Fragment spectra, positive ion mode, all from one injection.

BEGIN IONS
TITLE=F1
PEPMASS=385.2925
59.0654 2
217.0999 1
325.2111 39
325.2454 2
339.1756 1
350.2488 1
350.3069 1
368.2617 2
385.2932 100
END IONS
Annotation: Tentative composition C20H42NaO5+. This ion alone may not settle the call. tR 1.9 min.

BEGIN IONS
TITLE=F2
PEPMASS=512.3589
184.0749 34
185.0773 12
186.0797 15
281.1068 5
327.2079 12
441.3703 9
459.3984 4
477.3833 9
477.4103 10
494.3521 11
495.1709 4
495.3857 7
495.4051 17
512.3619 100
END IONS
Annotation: Mass differences fit H2O to 494.3521. No confident formula. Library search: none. tR 1.9 min.

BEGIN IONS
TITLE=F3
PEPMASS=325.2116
131.0879 8
135.1149 4
208.1712 24 C13H22NO+
308.2702 12
325.2136 100 C17H29N2O4+ precursor
END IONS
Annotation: Tentative composition C17H29N2O4+. Estimated probability 0.64. tR 2.0 min.
Candidates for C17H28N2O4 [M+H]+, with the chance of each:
CC(=O)N(CC(=O)O)C1CCCN(C(=O)CCC2CCC2)CC1: 0.21
CC(=O)N(CC(=O)O)C1CCCN(C(=O)CC2CCCC2)CC1: 0.06
something else: 0.73

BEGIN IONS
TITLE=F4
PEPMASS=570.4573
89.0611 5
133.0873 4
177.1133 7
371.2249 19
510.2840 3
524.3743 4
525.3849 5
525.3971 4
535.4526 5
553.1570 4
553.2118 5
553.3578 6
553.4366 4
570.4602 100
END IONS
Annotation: Tentative composition C29H64NO9+. This spectrum alone may not be enough to confirm it. tR 2.4 min.

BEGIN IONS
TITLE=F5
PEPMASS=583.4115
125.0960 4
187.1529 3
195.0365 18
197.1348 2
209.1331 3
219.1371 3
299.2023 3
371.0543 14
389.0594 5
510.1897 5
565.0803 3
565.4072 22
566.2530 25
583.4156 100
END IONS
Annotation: Tentative composition C40H55O3+. tR 3.6 min.

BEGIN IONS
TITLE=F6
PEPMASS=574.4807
145.0985 4
195.0367 8
209.1631 4
237.0728 4
237.0875 13
277.2069 7
277.2231 23
279.2338 24 C18H31O2+
327.2782 4
345.2715 5
487.3605 4
521.4408 23
539.4484 8 C36H59O3+
557.4567 100 C36H61O4+
END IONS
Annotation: Composition C36H64NO4+; not identified further. A better scan would help confirm this. Estimated probability 0.97. tR 3.8 min.

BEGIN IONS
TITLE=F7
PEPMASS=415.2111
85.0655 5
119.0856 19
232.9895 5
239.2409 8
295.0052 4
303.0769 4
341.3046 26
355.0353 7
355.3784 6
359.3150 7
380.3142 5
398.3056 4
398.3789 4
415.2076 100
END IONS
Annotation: Fragments with one fitting formula: 119.0856 C9H11+, 85.0655 C5H9O+. No confident formula. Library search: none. tR 5.2 min.

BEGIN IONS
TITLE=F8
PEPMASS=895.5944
184.0728 14 C5H15NO4P+
701.5549 100 C40H77O9+
895.5820 19
END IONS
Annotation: Tentative composition C45H88N2O13P+. This ion alone may not settle the call. Estimated probability 0.66. tR 5.4 min.

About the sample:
Sample origin: Homo sapiens
Method: positive mode
Material: serum
Treatment: before aromatase inhibitor therapy
Time: baseline
Clinical group: stopped therapy within 6 months due to arthralgia
Title: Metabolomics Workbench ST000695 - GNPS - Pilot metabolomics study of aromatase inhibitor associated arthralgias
